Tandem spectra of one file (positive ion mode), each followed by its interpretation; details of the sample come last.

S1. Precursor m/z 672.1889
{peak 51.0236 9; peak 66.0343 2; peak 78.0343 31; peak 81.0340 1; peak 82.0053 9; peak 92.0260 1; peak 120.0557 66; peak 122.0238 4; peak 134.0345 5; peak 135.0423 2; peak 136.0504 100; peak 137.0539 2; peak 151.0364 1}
Low-mass fragments fit 78.0343 C5H4N+, 51.0236 C4H3+. No formula scored well. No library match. RT = 6.3 min

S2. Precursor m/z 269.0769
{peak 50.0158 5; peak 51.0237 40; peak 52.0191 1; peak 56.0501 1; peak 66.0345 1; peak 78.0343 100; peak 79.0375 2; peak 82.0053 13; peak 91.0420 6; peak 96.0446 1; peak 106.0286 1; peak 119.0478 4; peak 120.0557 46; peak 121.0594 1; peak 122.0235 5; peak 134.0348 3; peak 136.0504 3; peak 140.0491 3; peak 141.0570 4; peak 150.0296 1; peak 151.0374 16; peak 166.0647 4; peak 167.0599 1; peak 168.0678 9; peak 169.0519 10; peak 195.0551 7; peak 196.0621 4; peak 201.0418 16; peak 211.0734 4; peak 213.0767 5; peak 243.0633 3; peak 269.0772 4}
Ion C12H9N6O2+, likely [M+H]+ of C12H8N6O2; structure open. RT = 6.3 min.
Peak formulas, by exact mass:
  m/z 51.0237 C4H3+
  m/z 78.0343 C5H4N+
  m/z 82.0053 C4H2O2+•
  m/z 120.0557 C6H6N3+
  m/z 122.0235 C6H4NO2+
  m/z 151.0374 C6H5N3O2+•
  m/z 213.0767 C11H9N4O+
  m/z 269.0772 C12H9N6O2+ precursor
Structure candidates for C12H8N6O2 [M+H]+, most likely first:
  O=[N+]([O-])c1ccccc1N=Nn1nnc2ccccc21 (in silico): 8%
  5-(benzotriazol-1-yloxy)-2H-benzotriazol-4-ol, Oc1c(On2nnc3ccccc32)ccc2n[nH]nc12: 7%
  other: 85%

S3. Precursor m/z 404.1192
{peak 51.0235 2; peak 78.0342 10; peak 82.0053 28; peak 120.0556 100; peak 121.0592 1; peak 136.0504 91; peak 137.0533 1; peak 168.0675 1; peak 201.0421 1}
Low-mass fragments fit 120.0556 C6H6N3+, 78.0342 C5H4N+. Formula candidates: C17H18N5O7+, score 0.37. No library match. RT = 6.3 min

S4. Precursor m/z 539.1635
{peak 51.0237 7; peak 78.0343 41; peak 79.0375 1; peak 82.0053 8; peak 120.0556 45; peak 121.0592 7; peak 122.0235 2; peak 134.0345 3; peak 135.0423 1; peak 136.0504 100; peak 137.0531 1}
Low-mass fragments fit 120.0556 C6H6N3+, 78.0343 C5H4N+. No formula scored well. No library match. RT = 6.3 min

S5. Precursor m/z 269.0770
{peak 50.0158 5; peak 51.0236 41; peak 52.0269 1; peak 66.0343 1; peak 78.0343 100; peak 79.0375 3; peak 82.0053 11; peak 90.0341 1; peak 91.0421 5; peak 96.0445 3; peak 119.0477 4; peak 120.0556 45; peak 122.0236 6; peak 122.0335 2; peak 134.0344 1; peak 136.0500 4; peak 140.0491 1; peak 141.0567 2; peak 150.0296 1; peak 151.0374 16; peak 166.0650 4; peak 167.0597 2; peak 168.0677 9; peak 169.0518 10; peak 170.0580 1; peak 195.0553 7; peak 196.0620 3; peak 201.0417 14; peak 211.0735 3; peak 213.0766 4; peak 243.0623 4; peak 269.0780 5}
Best ion formula, uncertain: C12H9N6O2+. RT = 6.3 min.
Peak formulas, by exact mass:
  m/z 51.0236 C4H3+
  m/z 78.0343 C5H4N+
  m/z 82.0053 C4H2O2+•
  m/z 120.0556 C6H6N3+
  m/z 122.0236 C6H4NO2+
  m/z 151.0374 C6H5N3O2+•
  m/z 213.0766 C11H9N4O+
  m/z 243.0623 C10H7N6O2+
  m/z 269.0780 C12H9N6O2+ precursor
Structure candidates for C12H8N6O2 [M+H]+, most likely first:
  5-(benzotriazol-1-yloxy)-2H-benzotriazol-4-ol, Oc1c(On2nnc3ccccc32)ccc2n[nH]nc12: 20%
  O=[N+]([O-])c1ccccc1N=Nn1nnc2ccccc21 (in silico): 7%
  other: 73%

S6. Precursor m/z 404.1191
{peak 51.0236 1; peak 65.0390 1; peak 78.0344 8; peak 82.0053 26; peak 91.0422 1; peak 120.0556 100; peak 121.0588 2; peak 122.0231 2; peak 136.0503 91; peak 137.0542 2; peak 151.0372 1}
Low-mass fragments fit 120.0556 C6H6N3+, 78.0344 C5H4N+. Formula candidates: C17H18N5O7+, score 0.46. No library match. RT = 6.3 min

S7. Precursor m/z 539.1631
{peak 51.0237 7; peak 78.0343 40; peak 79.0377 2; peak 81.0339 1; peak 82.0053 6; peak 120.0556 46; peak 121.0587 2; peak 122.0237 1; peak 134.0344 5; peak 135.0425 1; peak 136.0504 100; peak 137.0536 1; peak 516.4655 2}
Low-mass fragments fit 120.0556 C6H6N3+, 78.0343 C5H4N+. No formula scored well. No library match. RT = 6.3 min

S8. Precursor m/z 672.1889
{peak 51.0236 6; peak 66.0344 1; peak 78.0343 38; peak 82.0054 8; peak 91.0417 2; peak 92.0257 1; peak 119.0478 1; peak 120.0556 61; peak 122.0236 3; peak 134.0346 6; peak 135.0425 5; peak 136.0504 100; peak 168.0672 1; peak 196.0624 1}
Low-mass fragments fit 120.0556 C6H6N3+, 78.0343 C5H4N+. No formula scored well. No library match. RT = 6.3 min

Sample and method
Method: carboxylic derivatization
Run type: blank
Study: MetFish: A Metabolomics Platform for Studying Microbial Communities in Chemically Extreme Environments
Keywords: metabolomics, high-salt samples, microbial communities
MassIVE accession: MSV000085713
